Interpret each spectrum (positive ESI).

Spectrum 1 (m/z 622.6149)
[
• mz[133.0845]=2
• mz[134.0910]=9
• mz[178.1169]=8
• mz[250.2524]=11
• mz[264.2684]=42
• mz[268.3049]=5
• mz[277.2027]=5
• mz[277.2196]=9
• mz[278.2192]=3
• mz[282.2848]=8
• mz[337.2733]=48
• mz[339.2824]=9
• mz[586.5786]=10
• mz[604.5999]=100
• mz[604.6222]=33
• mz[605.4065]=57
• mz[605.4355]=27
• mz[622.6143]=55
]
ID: Probably Cer 40:1;O2, C40H79NO3, as [M+H]+. Estimated probability 0.89. Observed at 8.5 min.
Assigned peaks: 250.2524 C17H32N+; 264.2684 C18H34N+; 337.2733 C21H37O3+; 604.5999 C40H78NO2+ (loss of H2O); 622.6143 precursor

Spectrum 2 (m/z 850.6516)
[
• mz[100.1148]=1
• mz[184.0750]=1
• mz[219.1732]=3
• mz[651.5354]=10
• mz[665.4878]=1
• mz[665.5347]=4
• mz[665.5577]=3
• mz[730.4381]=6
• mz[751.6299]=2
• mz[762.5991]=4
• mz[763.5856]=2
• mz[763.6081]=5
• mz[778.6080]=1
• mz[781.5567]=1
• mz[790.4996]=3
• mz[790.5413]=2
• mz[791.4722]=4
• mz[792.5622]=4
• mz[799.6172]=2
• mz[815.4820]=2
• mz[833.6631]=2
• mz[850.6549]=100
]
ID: Probably HexCer 42:1;O2, C48H93NO8, as [M+K]+. Another ion of the same compound would help confirm this. Estimated probability 0.87. Observed at 8.4 min.
Assigned peaks: 184.0750 C12H10NO+; 219.1732 C15H23O+; 651.5354 C38H76KO5+; 665.5347 C40H73O7+; 665.5577 C40H75NO6+•; 751.6299 C45H85NO7+•; 762.5991 C44H85KNO6+ (loss of C4H8O2); 763.5856 C44H84KO7+ (loss of C4H9NO); 778.6080 C48H85KNO4+ (loss of H8O4); 850.6549 precursor

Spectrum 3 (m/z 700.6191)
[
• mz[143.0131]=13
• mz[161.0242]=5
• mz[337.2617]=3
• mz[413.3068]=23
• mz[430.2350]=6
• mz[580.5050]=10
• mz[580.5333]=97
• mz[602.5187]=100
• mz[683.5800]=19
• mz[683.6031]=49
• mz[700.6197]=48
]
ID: Best ion formula, uncertain: C42H86NO4S+. A better scan would help confirm this. Estimated probability 0.80. Observed at 10.0 min.
Assigned peaks: 580.5333 C36H70NO4+; 602.5187 C35H72NO4S+ (loss of C7H14); 683.6031 C42H83O4S+ (loss of NH3); 700.6197 precursor

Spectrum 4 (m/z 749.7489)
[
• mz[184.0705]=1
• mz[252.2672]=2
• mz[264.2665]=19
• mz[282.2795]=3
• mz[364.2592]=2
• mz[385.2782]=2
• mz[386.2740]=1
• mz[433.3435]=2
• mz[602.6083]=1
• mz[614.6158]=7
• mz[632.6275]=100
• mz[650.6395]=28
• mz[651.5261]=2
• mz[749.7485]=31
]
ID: Tentative formulas, best first: C53H97O+ (score 0.31, explains 45%); C48H97N2O3+ (score 0.09, explains 48%). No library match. Observed at 8.9 min.

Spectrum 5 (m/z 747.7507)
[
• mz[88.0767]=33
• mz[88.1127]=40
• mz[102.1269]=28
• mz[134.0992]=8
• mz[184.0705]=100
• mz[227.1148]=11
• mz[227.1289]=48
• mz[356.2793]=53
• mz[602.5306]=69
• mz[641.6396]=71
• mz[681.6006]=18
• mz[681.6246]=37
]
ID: By mass alone: 102.1269 C6H16N+, 88.1127 C5H14N+, 88.0767 C4H10NO+. No formula scored well. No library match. Observed at 9.3 min.

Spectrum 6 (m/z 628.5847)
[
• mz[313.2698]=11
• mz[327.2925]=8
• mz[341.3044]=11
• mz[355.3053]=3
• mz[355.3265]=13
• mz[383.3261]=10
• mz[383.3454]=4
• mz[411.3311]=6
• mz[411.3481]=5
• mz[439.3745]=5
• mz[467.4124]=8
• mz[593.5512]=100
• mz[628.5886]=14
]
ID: Precursor loses H2O + NH3 to 593.5512. Tentative formulas, best first: C38H78NO5+ (score 0.57, explains 45%). Top candidate: [M+NH4]+ of C38H74O5. Assuming C38H78NO5+: fragment formulas: 593.5512 C38H73O4+, 341.3044 C21H41O3+. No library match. Observed at 8.5 min.

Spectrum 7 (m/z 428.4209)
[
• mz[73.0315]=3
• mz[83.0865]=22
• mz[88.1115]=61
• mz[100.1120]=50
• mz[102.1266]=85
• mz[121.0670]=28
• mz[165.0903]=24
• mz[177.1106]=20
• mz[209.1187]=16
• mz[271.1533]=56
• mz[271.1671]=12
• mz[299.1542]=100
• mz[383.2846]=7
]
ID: By mass alone: 102.1266 C6H16N+, 100.1120 C6H14N+, 88.1115 C5H14N+, 83.0865 C6H11+. No formula scored well. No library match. Observed at 8.6 min.

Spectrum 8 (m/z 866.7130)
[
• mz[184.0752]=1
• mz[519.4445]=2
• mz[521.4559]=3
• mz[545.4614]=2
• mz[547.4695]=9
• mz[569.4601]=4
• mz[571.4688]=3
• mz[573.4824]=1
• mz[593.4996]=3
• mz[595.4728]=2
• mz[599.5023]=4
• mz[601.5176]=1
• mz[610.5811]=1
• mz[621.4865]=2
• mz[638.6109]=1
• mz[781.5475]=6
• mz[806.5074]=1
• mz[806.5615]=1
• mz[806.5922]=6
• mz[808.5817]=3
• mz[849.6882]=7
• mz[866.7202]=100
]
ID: Precursor loses NH3 to 849.6882. No formula scored well. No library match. Observed at 9.7 min.

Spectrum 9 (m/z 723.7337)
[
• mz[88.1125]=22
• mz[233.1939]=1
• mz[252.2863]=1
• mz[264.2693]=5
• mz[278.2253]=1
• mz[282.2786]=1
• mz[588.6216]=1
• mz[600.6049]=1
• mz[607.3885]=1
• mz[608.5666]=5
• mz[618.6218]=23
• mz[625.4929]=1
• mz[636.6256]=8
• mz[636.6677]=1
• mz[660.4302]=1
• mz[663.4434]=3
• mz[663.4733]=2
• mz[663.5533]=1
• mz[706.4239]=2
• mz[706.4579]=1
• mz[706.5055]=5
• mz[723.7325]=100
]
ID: By mass alone: 88.1125 C5H14N+. Tentative formulas, best first: C46H95N2O3+ (score 0.16, explains 37%). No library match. Observed at 8.7 min.

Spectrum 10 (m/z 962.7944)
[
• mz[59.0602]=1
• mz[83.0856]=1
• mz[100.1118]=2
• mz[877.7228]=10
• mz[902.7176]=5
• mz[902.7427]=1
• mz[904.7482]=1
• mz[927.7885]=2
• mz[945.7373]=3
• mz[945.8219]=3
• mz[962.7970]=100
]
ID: By mass alone: 100.1118 C6H14N+, 83.0856 C6H11+, 59.0602 C2H7N2+. No formula scored well. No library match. Observed at 10.0 min.

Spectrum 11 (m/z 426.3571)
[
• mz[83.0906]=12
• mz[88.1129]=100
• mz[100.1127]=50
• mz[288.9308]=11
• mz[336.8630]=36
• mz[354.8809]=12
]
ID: By mass alone: 100.1127 C6H14N+, 88.1129 C5H14N+. No formula scored well. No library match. Observed at 9.6 min.

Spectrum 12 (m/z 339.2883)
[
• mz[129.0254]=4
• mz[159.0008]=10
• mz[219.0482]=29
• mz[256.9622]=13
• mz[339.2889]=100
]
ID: Best ion formula, uncertain: C21H39O3+. Observed at 8.4 min.

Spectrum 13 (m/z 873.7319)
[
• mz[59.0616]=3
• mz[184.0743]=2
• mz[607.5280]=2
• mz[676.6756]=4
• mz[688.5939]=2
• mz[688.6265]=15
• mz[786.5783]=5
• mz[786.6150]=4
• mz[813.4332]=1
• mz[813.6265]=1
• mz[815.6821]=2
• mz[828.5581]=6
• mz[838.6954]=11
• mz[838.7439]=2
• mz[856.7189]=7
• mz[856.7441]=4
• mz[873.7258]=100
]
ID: Precursor loses H2O + NH3 to 838.6954. By mass alone: 59.0616 C2H7N2+. No formula scored well. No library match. Observed at 8.6 min.

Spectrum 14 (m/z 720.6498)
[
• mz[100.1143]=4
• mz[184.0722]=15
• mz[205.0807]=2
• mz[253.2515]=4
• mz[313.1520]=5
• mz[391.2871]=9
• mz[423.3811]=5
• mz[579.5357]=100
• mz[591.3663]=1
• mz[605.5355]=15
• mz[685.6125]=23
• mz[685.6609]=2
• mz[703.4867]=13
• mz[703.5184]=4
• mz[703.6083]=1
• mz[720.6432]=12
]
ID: Precursor loses H2O + NH3 to 685.6125. Tentative formulas, best first: C45H86NO5+ (score 0.53, explains 70%). Top candidate: [M+NH4]+ of C45H82O5. Assuming C45H86NO5+: main product ions: 685.6125 C45H81O4+, 579.5357 C37H71O4+, 423.3811 C27H51O3+. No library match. Observed at 9.1 min.

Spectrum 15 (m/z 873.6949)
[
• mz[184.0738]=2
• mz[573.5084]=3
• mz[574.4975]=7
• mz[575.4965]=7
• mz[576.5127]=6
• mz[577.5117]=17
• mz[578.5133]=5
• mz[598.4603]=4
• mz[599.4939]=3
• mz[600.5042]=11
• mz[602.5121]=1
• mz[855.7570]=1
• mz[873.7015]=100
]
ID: Best ion formula, uncertain: C55H94NaO6+. Observed at 10.0 min.
Assigned peaks: 184.0738 C9H12O4+•; 573.5084 C34H69O6+; 574.4975 C37H66O4+•; 575.4965 C35H68NaO4+; 577.5117 C35H70NaO4+; 873.7015 precursor

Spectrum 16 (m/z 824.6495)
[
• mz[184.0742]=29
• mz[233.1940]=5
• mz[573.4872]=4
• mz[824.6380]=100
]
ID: Ion C48H91NO7P+, likely [M+H]+ of C48H90NO7P; structure open. Likely class: Glycerophospholipids. Estimated probability 0.82. Observed at 8.9 min.
Assigned peaks: 573.4872 C37H65O4+

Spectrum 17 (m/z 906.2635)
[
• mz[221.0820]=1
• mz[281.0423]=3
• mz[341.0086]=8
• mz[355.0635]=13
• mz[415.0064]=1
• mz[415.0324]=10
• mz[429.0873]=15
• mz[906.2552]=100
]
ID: Likely siloxane background ion. A better scan would help confirm this. Estimated probability 0.91. Observed at 9.4 min.

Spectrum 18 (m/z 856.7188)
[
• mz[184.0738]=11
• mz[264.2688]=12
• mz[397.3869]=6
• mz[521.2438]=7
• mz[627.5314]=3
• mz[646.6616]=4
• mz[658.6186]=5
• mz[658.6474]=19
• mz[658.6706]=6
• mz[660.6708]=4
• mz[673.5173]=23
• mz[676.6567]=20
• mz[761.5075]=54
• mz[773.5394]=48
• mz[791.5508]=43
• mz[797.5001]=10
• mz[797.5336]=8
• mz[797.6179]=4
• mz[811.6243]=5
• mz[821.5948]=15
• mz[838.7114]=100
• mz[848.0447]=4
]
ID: Probably HexCer 44:1;O3, C50H97NO9, as [M+H]+. Observed at 8.6 min.

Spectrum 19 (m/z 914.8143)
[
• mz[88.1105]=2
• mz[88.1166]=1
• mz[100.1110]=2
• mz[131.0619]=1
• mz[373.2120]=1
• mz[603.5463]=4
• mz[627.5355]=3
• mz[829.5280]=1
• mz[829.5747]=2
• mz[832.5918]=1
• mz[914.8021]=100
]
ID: Best ion formula, uncertain: C58H108NO6+. Likely class: Glycerolipids. Estimated probability 0.88. Observed at 10.0 min.
Assigned peaks: 627.5355 C41H71O4+

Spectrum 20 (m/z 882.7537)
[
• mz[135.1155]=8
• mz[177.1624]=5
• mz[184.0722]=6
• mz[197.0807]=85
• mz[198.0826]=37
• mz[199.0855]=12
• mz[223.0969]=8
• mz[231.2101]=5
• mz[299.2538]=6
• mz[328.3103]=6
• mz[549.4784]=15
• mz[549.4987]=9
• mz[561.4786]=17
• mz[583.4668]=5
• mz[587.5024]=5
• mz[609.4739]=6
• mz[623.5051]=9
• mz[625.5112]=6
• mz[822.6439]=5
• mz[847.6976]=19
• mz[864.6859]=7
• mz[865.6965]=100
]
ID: Best ion formula, uncertain: C56H100NO6+. Observed at 10.0 min.

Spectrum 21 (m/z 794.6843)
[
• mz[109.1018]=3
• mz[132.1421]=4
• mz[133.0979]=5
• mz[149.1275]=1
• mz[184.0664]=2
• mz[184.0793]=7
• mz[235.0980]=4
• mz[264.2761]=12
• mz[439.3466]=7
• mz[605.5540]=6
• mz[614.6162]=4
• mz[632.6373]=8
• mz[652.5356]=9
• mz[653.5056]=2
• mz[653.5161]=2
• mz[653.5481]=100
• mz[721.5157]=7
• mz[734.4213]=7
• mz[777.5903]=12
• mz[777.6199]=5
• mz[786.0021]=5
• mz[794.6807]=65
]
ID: The ion is C48H92NO7+. A better scan would help confirm this. Observed at 8.4 min.

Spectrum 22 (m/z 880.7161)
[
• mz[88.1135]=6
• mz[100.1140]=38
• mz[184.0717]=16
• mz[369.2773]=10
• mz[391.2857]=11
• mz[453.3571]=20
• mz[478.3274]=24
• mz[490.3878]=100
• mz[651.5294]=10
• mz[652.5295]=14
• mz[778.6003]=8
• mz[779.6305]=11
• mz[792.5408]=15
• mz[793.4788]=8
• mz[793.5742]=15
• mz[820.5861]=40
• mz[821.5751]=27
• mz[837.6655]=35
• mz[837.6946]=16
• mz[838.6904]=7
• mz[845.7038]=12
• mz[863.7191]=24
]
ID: Best ion formula, uncertain: C49H100N3NaO6P+. Another ion of the same compound would help confirm this. Observed at 8.3 min.

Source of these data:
Organism or sample type: Rattus norvegicus
Method: positive mode
Strain: low capacity runner (LCR)
Material: isolated skeletal muscle mitochondria (gastrocnemius)
Treatment: rest (no exercise)
Project: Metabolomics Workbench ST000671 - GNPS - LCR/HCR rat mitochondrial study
